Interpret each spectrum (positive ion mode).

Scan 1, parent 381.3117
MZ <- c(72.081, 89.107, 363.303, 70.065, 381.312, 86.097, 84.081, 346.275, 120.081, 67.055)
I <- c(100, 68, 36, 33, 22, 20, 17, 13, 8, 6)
label <- c("C4H10N+", "C4H13N2+", NA, "C4H8N+", "precursor", "C5H12N+", "C5H10N+", "C22H36NO2+ (loss of H2O + NH3)", "C8H10N+", "C5H7+")
-> Likely formula C22H40N2O3 ([M+H]+, ion C22H41N2O3+). Confidence 0.77. tR 4.2 min.
Candidates for C22H40N2O3 [M+H]+, with the chance of each: CCCCCC(O)C=CC1CCC(=O)C1CCCCC(=O)NCCCCN (in silico) (11%); not listed (89%)

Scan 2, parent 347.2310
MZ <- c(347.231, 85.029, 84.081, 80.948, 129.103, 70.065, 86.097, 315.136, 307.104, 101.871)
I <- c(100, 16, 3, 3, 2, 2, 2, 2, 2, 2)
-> By mass alone: 129.103 C6H13N2O+, 86.097 C5H12N+, 85.029 C4H5O2+, 84.081 C5H10N+, 70.065 C4H8N+. Possible markers: 84.081 (lysine or pipecolate immonium). No confident formula. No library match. tR 4.2 min.

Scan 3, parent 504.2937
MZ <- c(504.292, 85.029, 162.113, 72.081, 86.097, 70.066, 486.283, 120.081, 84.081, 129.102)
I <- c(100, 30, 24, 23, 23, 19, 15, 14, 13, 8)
label <- c("precursor", "C4H5O2+", "C7H16NO3+", "C4H10N+", "C5H12N+", "C4H8N+", "C26H41NNaO6+ (loss of H2O)", "C8H10N+", "C5H10N+", NA)
-> Likely formula C26H43NO7 ([M+Na]+, ion C26H43NNaO7+). This ion alone may not settle the call. Confidence 0.74. tR 4.1 min.

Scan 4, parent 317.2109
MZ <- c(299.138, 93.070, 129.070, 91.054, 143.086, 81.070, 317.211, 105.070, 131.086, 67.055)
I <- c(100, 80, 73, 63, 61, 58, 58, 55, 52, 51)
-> By mass alone: 143.086 C11H11+, 131.086 C10H11+, 129.070 C10H9+, 105.070 C8H9+, 93.070 C7H9+, 91.054 C7H7+, 81.070 C6H9+, 67.055 C5H7+. Possible markers: 91.054 (benzyl or tropylium). No confident formula. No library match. tR 4.1 min.

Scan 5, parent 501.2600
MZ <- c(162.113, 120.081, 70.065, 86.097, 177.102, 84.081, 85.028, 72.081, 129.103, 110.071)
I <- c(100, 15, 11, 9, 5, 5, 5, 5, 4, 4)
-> By mass alone: 162.113 C7H16NO3+, 120.081 C8H10N+, 86.097 C5H12N+, 85.028 C4H5O2+, 84.081 C5H10N+, 70.065 C4H8N+. Possible markers: 120.081 (phenylalanine immonium). Ranked ion formulas (unconfirmed): C27H37N2O7+ (score 0.32, explains 90%). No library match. tR 4.2 min.

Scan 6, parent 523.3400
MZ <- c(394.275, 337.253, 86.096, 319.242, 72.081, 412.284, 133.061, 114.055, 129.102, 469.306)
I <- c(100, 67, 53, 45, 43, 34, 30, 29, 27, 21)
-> By mass alone: 129.102 C6H13N2O+, 114.055 C5H8NO2+, 86.096 C5H12N+, 72.081 C4H10N+. Possible markers: 86.096 (leucine or isoleucine immonium). No confident formula. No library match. tR 4.4 min.

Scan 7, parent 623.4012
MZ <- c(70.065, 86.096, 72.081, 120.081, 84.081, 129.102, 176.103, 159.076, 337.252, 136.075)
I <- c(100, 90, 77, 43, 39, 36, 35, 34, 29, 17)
label <- c("C4H8N+", "C5H12N+", "C4H10N+", "C8H10N+", "C5H10N+", "C6H13N2O+", "C6H14N3O3+", "C6H11N2O3+", "C24H33O+", "C8H10NO+")
-> Likely formula C32H54N4O8 ([M+H]+, ion C32H55N4O8+). Likely class: Steroids and steroid derivatives. A better scan would help confirm this. Confidence 0.90. tR 4.3 min.
Candidates for C32H54N4O8 [M+H]+, with the chance of each: CC(CCC(=O)NCC(=O)NC(CCCNC(N)=O)C(=O)O)C1CCC2C3C(O)CC4CC(O)CCC4(C)C3CC(O)C12C (in silico) (19%); not listed (81%)

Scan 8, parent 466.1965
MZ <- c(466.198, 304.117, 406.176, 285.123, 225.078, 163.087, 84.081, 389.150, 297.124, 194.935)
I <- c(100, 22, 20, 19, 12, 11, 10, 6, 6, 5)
label <- c("precursor", NA, "C23H24N3O4+ (loss of C2H4O2)", "C16H17N2O3+ (loss of C9H11NO3)", "C14H11NO2+•", "C9H11N2O+", "C5H10N+", "C23H21N2O4+ (loss of C2H7NO2)", "C17H17N2O3+ (loss of C8H11NO3)", NA)
-> Likely formula C25H27N3O6 ([M+H]+, ion C25H28N3O6+). Likely class: Tetrapyrroles and derivatives. A better scan would help confirm this. Confidence 0.88. tR 4.4 min.
Candidates for C25H27N3O6 [M+H]+, with the chance of each: Uroerythrin, C=CC1=C(C)C(=O)N=C1C=c1[nH]c(=Cc2[nH]c(O)c(C)c2CCC(=O)O)c(CCC(=O)O)c1C (24%); C=CC1=C(C)C(=Cc2[nH]c(C=C3NC(=O)C(C)=C3CCC(=O)O)c(CCC(=O)O)c2C)NC1=O (20%); not listed (56%)

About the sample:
Source: Homo sapiens
Acquired on: Q Exactive
Preparation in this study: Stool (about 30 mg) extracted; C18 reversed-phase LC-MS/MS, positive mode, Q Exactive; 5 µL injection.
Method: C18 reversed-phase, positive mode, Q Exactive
Material: feces
Clinical group: inflammatory bowel disease
Dataset: SEED - Hyperbaric
Tags: stool
